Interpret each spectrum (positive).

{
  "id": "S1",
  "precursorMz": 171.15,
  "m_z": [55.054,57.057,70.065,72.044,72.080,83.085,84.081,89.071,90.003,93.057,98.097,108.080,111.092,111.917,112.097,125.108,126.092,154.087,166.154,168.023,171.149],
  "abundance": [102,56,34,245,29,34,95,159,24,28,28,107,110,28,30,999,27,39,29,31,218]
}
Low-mass fragments fit 125.108 C7H13N2+, 111.092 C6H11N2+, 89.071 C3H9N2O+, 84.081 C5H10N+, 72.044 C3H6NO+, 55.054 C4H7+. No confident formula. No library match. Retention 17.4 min.

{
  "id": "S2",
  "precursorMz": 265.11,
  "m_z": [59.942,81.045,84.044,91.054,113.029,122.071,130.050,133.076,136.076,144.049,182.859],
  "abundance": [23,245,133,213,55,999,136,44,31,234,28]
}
Low-mass fragments fit 122.071 C6H8N3+, 91.054 C7H7+, 84.044 C4H6NO+, 81.045 C4H5N2+. Commonly read as 91.054 (benzyl or tropylium), though other structures fit. No confident formula. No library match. Retention 17.6 min.

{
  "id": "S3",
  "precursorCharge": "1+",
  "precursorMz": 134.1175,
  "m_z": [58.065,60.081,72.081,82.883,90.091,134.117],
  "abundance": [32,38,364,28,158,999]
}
Low-mass fragments fit 90.091 C4H12NO+, 72.081 C4H10N+, 60.081 C3H10N+, 58.065 C3H8N+. No confident formula. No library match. Retention 17.4 min.

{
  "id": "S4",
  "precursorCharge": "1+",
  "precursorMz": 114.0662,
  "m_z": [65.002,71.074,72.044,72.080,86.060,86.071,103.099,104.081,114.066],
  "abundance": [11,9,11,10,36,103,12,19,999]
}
Low-mass fragments fit 86.071 C3H8N3+, 86.060 C4H8NO+, 72.044 C3H6NO+. No confident formula. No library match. Retention 17.4 min.

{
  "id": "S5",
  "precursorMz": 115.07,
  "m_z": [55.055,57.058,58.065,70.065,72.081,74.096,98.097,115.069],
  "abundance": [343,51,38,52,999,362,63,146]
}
No confident formula. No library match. Retention 17.6 min.

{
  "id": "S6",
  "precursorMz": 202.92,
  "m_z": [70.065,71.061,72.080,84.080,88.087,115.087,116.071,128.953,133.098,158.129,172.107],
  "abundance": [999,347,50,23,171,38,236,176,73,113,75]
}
No confident formula. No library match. Retention 17.4 min.

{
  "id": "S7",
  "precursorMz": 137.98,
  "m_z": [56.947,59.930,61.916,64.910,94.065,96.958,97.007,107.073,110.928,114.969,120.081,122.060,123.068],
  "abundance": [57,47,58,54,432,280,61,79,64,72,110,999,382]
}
No confident formula. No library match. Retention 17.5 min.

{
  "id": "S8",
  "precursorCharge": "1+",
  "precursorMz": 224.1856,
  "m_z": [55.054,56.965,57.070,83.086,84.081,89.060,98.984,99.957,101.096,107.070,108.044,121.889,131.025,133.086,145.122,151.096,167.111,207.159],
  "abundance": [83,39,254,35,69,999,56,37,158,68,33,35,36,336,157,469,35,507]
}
Low-mass fragments fit 107.070 C4H11O3+. No confident formula. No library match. Retention 17.5 min.

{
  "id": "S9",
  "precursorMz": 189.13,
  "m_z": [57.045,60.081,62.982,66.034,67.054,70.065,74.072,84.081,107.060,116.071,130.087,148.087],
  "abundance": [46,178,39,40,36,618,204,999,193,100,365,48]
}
No confident formula. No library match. Retention 17.6 min.

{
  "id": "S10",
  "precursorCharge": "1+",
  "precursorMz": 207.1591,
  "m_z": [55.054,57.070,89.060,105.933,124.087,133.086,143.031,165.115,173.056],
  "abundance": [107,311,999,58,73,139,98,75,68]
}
Low-mass fragments fit 133.086 C6H13O3+, 124.087 C6H10N3+, 89.060 C4H9O2+, 57.070 C4H9+. Commonly read as 89.060 (polyethylene glycol unit), though other structures fit. No confident formula. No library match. Retention 17.5 min.

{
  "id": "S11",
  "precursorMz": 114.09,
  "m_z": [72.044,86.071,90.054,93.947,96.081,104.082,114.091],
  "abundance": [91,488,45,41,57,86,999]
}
Low-mass fragments fit 96.081 C6H10N+, 86.071 C3H8N3+, 72.044 C3H6NO+. No confident formula. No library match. Retention 17.6 min.

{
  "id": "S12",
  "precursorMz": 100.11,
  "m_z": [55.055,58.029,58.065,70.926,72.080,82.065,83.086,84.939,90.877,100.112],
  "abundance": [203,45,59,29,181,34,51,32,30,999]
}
Low-mass fragments fit 72.080 C4H10N+. No confident formula. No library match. Retention 17.4 min.

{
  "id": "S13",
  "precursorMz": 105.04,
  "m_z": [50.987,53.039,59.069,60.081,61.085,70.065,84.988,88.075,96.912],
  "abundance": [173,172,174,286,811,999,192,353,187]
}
No confident formula. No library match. Retention 17.6 min.

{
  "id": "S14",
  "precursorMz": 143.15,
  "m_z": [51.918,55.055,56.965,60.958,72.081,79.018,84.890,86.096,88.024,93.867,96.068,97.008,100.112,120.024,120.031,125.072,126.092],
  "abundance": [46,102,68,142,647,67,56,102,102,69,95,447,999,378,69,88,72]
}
The ion at 72.081 would be the monomer if this is a proton-bound dimer. No confident formula. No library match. Retention 17.6 min.

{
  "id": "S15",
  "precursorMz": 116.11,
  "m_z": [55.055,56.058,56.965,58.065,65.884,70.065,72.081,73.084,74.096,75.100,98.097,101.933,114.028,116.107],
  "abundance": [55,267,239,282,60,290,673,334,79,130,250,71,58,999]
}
No confident formula. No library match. Retention 17.4 min.

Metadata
Sample origin: Homo sapiens
MS platform: Q Exactive
Run details: method: pHILIC, Q Exactive, positive mode MS/MS; extract: chloroform/methanol/water (1:3:1); smoking: Smoker; clinical group: resistant hypertension patients; material: urine
Title: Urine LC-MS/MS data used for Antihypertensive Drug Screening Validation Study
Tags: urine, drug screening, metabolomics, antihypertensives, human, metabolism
